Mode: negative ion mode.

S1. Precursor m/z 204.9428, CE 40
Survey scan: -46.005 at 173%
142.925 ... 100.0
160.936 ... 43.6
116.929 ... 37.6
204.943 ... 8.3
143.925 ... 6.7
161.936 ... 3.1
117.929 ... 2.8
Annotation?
Likely inorganic or metal-containing ion. Eluted at 478 s.

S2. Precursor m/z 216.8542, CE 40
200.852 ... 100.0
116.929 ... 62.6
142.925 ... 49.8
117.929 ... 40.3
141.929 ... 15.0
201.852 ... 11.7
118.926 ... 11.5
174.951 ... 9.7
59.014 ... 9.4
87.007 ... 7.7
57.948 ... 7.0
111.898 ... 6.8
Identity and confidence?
Likely inorganic or metal-containing ion. Eluted at 476 s.

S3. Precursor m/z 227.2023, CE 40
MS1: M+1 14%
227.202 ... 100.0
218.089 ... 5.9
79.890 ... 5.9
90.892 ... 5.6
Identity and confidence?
Ion formula C14H27O2-; adduct and structure open. Eluted at 473 s.

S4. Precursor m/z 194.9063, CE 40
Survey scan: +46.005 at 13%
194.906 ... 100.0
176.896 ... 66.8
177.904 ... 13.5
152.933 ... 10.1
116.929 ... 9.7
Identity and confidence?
Likely inorganic or metal-containing ion. Eluted at 478 s.

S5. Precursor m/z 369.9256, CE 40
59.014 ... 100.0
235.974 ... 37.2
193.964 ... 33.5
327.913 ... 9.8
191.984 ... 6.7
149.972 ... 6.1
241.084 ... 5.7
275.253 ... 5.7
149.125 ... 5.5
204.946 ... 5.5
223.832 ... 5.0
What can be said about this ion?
Likely inorganic or metal-containing ion. Eluted at 473 s.

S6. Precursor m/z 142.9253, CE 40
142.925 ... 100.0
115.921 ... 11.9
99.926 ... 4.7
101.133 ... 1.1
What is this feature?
C3BrN2-; most likely C3HBrN2 as [M-H]-. No structure assigned. Eluted at 466 s.

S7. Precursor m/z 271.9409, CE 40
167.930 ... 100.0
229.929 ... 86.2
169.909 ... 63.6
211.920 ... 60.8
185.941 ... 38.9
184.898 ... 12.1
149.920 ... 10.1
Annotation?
Likely inorganic or metal-containing ion. Eluted at 477 s.

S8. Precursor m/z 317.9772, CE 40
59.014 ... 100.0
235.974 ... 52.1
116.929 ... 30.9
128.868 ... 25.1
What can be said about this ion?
Reads as salt cluster ion (C6H11NO8PNaK-). Eluted at 470 s.

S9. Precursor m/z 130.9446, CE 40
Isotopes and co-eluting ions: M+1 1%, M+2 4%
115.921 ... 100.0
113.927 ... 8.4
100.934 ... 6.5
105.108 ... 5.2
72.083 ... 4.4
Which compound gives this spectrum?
Likely inorganic or metal-containing ion. Eluted at 478 s.

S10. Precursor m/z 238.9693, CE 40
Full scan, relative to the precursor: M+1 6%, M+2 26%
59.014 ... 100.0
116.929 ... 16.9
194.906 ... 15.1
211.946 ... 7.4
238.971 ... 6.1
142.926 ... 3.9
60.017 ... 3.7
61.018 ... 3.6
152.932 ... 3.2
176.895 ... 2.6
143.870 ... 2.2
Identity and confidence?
Candidate ion formulas, none certain: C6H7O6S2- (46% of fragment height). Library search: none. Eluted at 474 s.

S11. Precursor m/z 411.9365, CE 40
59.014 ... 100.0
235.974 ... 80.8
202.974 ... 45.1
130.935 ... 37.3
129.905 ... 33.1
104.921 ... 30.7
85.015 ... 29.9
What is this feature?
Likely inorganic or metal-containing ion. Eluted at 474 s.

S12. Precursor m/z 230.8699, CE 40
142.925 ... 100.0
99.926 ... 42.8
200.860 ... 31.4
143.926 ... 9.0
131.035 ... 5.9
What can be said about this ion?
Likely inorganic or metal-containing ion. Eluted at 470 s.

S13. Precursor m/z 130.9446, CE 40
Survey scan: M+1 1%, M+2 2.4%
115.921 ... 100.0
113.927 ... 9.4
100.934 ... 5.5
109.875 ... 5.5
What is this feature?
Likely inorganic or metal-containing ion. Eluted at 468 s.

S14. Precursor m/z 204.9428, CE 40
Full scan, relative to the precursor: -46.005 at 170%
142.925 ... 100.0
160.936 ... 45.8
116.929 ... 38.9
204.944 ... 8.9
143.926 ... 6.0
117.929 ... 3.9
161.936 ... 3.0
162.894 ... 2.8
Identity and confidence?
Likely inorganic or metal-containing ion. Eluted at 468 s.

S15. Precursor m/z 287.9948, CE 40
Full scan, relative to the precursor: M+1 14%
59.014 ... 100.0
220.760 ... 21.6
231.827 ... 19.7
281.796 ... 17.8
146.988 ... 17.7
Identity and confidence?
Likely inorganic or metal-containing ion. Eluted at 468 s.

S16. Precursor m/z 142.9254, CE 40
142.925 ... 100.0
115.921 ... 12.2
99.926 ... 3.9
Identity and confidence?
Tentative composition C3BrN2-. Eluted at 476 s.

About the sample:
Organism or sample type: Mus musculus
Mass spectrometer: Thermo Q Exactive HF hybrid Orbitrap
Sample metadata: strain: C57 (wild-type control for Shank3b); material: anterior cingulate cortex; genotype: wild type; treatment: WT; chromatography: Reversed phase; Thermo Hypersil GOLD aQ (100 x 2.1mm,1.9um); sample source: Anterior Cingulate Cortex
Dataset: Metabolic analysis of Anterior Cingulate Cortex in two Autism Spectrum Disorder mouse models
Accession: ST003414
